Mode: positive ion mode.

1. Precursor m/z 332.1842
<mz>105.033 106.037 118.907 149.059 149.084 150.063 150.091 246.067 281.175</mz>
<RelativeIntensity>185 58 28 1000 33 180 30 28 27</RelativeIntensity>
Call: Ion formula probably C19H26NO4+. A better scan would help confirm this. RT = 9.7 min.
Assigned peaks: 105.033 = C7H5O+; 149.059 = C9H9O2+ loss of C10H17NO2

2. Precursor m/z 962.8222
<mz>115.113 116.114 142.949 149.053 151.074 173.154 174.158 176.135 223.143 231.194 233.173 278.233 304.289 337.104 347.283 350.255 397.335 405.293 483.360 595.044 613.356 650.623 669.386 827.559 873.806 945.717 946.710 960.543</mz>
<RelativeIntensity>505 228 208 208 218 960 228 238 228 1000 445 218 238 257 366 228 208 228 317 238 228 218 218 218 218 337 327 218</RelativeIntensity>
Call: Ion formula probably C62H108NO6+. RT = 8.1 min.
Assigned peaks: 115.113 = C7H15O+; 151.074 = C9H11O2+; 173.154 = C10H21O2+; 231.194 = C13H27O3+; 233.173 = C12H25O4+; 278.233 = C14H32NO4+; 337.104 = C20H17O5+; 350.255 = C17H36NO6+; 650.623 = C45H80NO+; 873.806 = C60H105O3+ loss of C2H3NO3

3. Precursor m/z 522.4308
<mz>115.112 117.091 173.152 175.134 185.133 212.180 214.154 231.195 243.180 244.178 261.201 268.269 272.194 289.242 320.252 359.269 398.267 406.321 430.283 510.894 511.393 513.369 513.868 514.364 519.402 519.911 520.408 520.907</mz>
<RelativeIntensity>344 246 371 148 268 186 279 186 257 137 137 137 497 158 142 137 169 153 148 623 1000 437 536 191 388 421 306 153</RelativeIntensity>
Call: Ion formula probably C28H60NO7+. A better scan would help confirm this. RT = 8.3 min

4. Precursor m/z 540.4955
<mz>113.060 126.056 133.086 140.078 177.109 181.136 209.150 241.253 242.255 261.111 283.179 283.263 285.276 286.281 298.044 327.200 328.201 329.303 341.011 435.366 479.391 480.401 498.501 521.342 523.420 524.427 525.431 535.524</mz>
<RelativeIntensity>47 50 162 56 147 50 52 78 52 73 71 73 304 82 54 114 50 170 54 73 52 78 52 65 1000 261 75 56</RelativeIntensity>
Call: Ion formula probably C33H66NO4+. RT = 7.4 min

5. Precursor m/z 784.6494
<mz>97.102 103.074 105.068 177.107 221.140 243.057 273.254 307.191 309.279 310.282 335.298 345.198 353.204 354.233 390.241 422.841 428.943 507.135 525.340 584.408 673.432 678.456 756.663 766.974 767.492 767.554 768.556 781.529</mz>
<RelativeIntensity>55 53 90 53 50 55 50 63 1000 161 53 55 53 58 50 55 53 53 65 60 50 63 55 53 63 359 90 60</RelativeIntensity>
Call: Ion formula probably C49H86NO6+. RT = 7.7 min.
Assigned peaks: 97.102 = C7H13+; 103.074 = C5H11O2+; 105.068 = C8H9+; 273.254 = C20H33+; 309.279 = C20H37O2+; 390.241 = C26H32NO2+

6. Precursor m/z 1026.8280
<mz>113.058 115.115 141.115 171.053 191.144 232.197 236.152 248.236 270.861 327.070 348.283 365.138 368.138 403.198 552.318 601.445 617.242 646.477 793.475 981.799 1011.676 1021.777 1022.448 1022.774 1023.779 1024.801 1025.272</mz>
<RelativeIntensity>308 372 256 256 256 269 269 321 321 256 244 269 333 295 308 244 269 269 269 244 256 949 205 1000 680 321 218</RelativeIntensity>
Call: Ion formula probably C56H116NO14+. Another ion of the same compound would help confirm this. RT = 8.3 min

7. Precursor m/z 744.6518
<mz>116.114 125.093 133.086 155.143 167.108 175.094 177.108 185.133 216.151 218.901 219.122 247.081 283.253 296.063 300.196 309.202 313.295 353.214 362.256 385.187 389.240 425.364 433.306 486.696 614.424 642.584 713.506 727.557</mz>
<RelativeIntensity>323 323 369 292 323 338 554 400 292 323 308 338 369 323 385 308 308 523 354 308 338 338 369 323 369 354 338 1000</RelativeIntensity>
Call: Ion formula probably C47H86NO5+. RT = 7.9 min

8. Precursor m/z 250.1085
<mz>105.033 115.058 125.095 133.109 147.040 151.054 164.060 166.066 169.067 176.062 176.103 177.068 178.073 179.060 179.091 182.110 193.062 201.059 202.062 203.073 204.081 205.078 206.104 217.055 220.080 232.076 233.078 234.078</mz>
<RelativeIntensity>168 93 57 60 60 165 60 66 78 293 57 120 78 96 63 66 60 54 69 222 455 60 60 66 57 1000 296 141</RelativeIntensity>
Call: Probably not a sample metabolite as such: calcium adduct ion, CaC12H20NO2+. RT = 7.3 min

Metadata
Source: Homo sapiens
MS platform: maXis
Material: skin swab
Dataset: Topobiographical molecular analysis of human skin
